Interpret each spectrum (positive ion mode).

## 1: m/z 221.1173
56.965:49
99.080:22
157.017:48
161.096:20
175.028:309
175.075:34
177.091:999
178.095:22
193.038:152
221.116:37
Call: Likely formula C13H16O3 ([M+H]+, ion C13H17O3+). Eluted at 2.7 min.
Fragment ions: 177.091 C11H13O2+ | 221.116 precursor

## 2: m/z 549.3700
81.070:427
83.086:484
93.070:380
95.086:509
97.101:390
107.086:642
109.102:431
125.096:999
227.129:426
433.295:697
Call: Fragments with one fitting formula: 109.102 C8H13+, 107.086 C8H11+, 97.101 C7H13+, 95.086 C7H11+, 93.070 C7H9+, 83.086 C6H11+, 81.070 C6H9+. Eluted at 4.6 min.

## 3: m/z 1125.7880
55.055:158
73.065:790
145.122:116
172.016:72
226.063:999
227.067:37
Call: Fragments with one fitting formula: 73.065 C4H9O+, 55.055 C4H7+. Eluted at 6.4 min.

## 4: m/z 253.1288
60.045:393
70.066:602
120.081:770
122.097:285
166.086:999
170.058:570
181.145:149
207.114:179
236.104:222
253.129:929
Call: Ranked ion formulas (unconfirmed): C11H17N4O3+ (score 0.82, explains 81%). The first would be C11H16N4O3 as [M+H]+. Assuming C11H17N4O3+: assigned ions: 236.104 C11H14N3O3+, 181.145 C9H17N4+, 166.086 C9H12NO2+, 122.097 C8H12N+, 120.081 C8H10N+, 70.066 C4H8N+, 60.045 C2H6NO+. Eluted at 0.7 min.

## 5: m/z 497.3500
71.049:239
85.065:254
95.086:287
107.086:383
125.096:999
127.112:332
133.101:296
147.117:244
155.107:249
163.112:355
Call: Fragments with one fitting formula: 147.117 C11H15+, 133.101 C10H13+, 125.096 C8H13O+, 107.086 C8H11+, 95.086 C7H11+, 85.065 C5H9O+, 71.049 C4H7O+. Eluted at 3.8 min.

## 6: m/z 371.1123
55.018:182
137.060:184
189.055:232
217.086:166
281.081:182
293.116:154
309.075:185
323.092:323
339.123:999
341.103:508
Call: Tentative composition C20H19O7+. Eluted at 3.5 min.
Fragment ions: 55.018 C3H3O+ | 137.060 C8H9O2+ | 189.055 C11H9O3+ | 217.086 C13H13O3+ | 281.081 C17H13O4+ | 293.116 C19H17O3+ | 309.075 C18H13O5+ | 323.092 C19H15O5+ | 341.103 C19H17O6+

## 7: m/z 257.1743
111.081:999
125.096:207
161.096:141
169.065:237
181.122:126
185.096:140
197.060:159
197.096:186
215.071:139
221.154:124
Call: Tentative composition C14H25O4+. Eluted at 2.1 min.
Fragment ions: 111.081 C7H11O+ | 125.096 C8H13O+ | 161.096 C11H13O+ | 181.122 C11H17O2+ | 221.154 C14H21O2+

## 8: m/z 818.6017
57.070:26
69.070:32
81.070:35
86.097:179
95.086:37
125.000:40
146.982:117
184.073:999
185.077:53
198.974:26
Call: Likely formula C48H84NO7P ([M+H]+, ion C48H85NO7P+). Class: Glycerophospholipids. Eluted at 7.7 min.
Fragment ions: 86.097 C5H12N+ | 184.073 C5H15NO4P+

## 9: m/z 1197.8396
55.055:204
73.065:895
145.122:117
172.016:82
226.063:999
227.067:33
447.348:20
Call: Fragments with one fitting formula: 73.065 C4H9O+, 55.055 C4H7+. Eluted at 6.7 min.

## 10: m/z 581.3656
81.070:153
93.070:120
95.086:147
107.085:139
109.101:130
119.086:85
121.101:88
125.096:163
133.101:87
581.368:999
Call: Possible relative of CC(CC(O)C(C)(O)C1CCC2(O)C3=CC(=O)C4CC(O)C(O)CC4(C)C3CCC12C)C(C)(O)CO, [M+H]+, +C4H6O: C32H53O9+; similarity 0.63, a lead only. Ranked ion formulas (unconfirmed): C30H54NaO9+ (score 0.23, explains 100%); C32H53O9+ (score 0.09, explains 96%). Fragments with one fitting formula: 133.101 C10H13+, 125.096 C8H13O+, 119.086 C9H11+, 109.101 C8H13+, 107.085 C8H11+, 95.086 C7H11+, 93.070 C7H9+, 81.070 C6H9+. Eluted at 5.1 min.

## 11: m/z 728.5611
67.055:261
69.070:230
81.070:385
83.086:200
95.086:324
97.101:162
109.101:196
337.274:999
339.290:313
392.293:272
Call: Likely formula C41H78NO7P ([M+H]+, ion C41H79NO7P+). A better scan would help confirm this. Eluted at 5.2 min.
Fragment ions: 67.055 C5H7+ | 69.070 C5H9+ | 81.070 C6H9+ | 83.086 C6H11+ | 95.086 C7H11+ | 97.101 C7H13+ | 109.101 C8H13+ | 337.274 C21H37O3+ | 339.290 C21H39O3+ | 392.293 C20H43NO4P+

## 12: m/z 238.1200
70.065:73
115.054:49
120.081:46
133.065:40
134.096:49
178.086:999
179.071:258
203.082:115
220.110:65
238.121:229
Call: Likely formula C11H15N3O3 ([M+H]+, ion C11H16N3O3+). Eluted at 1.4 min.
Fragment ions: 70.065 C4H8N+ | 115.054 C9H7+ | 120.081 C8H10N+ | 134.096 C9H12N+ | 178.086 C10H12NO2+ | 179.071 C10H11O3+ | 203.082 C11H11N2O2+ | 238.121 precursor

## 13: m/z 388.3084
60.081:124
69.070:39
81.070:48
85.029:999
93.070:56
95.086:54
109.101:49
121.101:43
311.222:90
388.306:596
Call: A weak lead: CAR 14:0;O, C21H41NO5, [M+H]+. Eluted at 4.2 min.
Fragment ions: 60.081 C3H10N+ | 81.070 C6H9+ | 85.029 C4H5O2+ | 93.070 C7H9+ | 95.086 C7H11+ | 109.101 C8H13+ | 311.222 C18H31O4+ | 388.306 precursor

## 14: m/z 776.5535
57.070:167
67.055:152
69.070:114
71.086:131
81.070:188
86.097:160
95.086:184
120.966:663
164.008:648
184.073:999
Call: Tentative composition C43H80NNaO7P+. Eluted at 7.7 min.
Fragment ions: 57.070 C4H9+ | 67.055 C5H7+ | 69.070 C5H9+ | 71.086 C5H11+ | 81.070 C6H9+ | 86.097 C5H12N+ | 95.086 C7H11+ | 164.008 C2H8NNaO4P+

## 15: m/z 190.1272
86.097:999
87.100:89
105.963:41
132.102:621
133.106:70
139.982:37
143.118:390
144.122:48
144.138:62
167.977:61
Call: Likely formula C8H16N2O3 ([M+H]+, ion C8H17N2O3+). Class: Carboxylic acids and derivatives. The selected precursor is its M+1 isotope peak. Eluted at 0.8 min.

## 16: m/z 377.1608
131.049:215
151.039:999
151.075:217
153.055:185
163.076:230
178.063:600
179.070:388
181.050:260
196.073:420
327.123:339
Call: Likely formula C20H24O7 ([M+H]+, ion C20H25O7+). Eluted at 3.1 min.
Fragment ions: 131.049 C9H7O+ | 151.039 C8H7O3+ | 151.075 C9H11O2+ | 153.055 C8H9O3+ | 163.076 C10H11O2+ | 178.063 C10H10O3+• | 179.070 C10H11O3+ | 181.050 C9H9O4+ | 196.073 C10H12O4+• | 327.123 C19H19O5+
Chance of each structure for C20H24O7 [M+H]+: COc1cc(C(=O)C(CO)Oc2ccc(CCCO)cc2OC)ccc1O (in silico) (0.14) | other (0.86)

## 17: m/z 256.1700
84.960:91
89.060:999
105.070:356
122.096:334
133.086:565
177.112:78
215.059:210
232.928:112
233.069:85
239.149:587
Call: Tentative composition C17H22NO+. This spectrum alone may not be enough to confirm it. Much of the strong signal is not assigned to this ion. Eluted at 0.7 min.

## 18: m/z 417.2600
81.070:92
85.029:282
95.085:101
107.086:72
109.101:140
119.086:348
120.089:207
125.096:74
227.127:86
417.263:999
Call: Tentative composition C23H38NaO5+. Eluted at 4.7 min.
Fragment ions: 81.070 C6H9+ | 85.029 C4H5O2+ | 95.085 C7H11+ | 107.086 C8H11+ | 109.101 C8H13+ | 119.086 C9H11+ | 125.096 C8H13O+ | 227.127 C12H19O4+ | 417.263 precursor

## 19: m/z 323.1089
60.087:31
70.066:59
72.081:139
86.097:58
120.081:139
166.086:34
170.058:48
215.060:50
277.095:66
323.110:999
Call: Fragments with one fitting formula: 120.081 C8H10N+, 86.097 C5H12N+, 72.081 C4H10N+, 70.066 C4H8N+. Eluted at 1.1 min.

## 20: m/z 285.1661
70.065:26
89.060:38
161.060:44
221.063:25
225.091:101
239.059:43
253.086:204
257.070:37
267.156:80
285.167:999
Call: Mass differences fit H2O to 267.156. Fragments with one fitting formula: 89.060 C4H9O2+, 70.065 C4H8N+. Eluted at 1.6 min.

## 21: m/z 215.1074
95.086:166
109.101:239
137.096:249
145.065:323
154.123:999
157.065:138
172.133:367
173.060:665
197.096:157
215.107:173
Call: Ion formula C14H15O2+; adduct and structure open. Eluted at 2.2 min.

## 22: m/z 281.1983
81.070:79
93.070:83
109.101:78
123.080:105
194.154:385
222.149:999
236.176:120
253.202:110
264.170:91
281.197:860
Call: Ranked ion formulas (unconfirmed): C14H25N4O2+ (score 0.79, explains 96%). The first would be C14H24N4O2 as [M+H]+. Assuming C14H25N4O2+: main product ions: 264.170 C14H22N3O2+, 253.202 C13H25N4O+, 236.176 C13H22N3O+, 222.149 C13H20NO2+, 194.154 C12H20NO+, 123.080 C8H11O+, 109.101 C8H13+, 93.070 C7H9+, 81.070 C6H9+. Mass differences fit CH3NO to 236.176. Eluted at 3.7 min.

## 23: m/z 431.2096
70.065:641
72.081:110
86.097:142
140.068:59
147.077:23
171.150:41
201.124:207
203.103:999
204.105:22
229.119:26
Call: Fragments with one fitting formula: 86.097 C5H12N+, 72.081 C4H10N+, 70.065 C4H8N+. Eluted at 1.3 min.

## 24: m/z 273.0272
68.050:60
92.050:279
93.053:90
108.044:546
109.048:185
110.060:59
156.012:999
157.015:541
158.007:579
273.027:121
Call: Fragments with one fitting formula: 92.050 C6H6N+, 68.050 C4H6N+. Eluted at 2.2 min.

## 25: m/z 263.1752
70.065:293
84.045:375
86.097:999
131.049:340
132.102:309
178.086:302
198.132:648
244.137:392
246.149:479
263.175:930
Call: Tentative composition C15H23N2O2+. Eluted at 0.7 min.
Fragment ions: 70.065 C4H8N+ | 84.045 C4H6NO+ | 86.097 C5H12N+ | 131.049 C9H7O+ | 132.102 C6H14NO2+ | 178.086 C10H12NO2+ | 246.149 C15H20NO2+ | 263.175 precursor

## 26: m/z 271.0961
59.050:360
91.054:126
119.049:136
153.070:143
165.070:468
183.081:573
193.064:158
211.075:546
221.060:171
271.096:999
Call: [M+H]+ of C16H14O4; a weak lead is COc1cc(C=Cc2ccc(O)c(C=O)c2)ccc1O or something close to it. Class: Stilbenes. Eluted at 3.9 min.
Fragment ions: 59.050 C3H7O+ | 91.054 C7H7+ | 119.049 C8H7O+ | 153.070 C12H9+ | 165.070 C13H9+ | 183.081 C13H11O+ | 193.064 C14H9O+ | 211.075 C14H11O2+ | 221.060 C15H9O2+ | 271.096 precursor
Chance of each structure for C16H14O4 [M+H]+: COc1cc(C=Cc2ccc(O)c(C=O)c2)ccc1O (0.12) | COc1cc(C=Cc2ccc(O)cc2)cc(C=O)c1O (in silico) (0.05) | other (0.83)

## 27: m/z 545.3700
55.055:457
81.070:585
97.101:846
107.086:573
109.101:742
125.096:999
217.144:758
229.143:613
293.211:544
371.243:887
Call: Ranked ion formulas (unconfirmed): C29H53O9+ (score 0.39, explains 100%). Fragments with one fitting formula: 109.101 C8H13+, 107.086 C8H11+, 97.101 C7H13+, 81.070 C6H9+, 55.055 C4H7+. Eluted at 4.7 min.

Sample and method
Organism: Homo sapiens
Instrument: Q Exactive
Extract: ethanol-water (9:1)
Method: C18 positive ESI, Q Exactive
Clinical group: healthy
Material: vagina
Title: Amerindians UrbanizationGradient
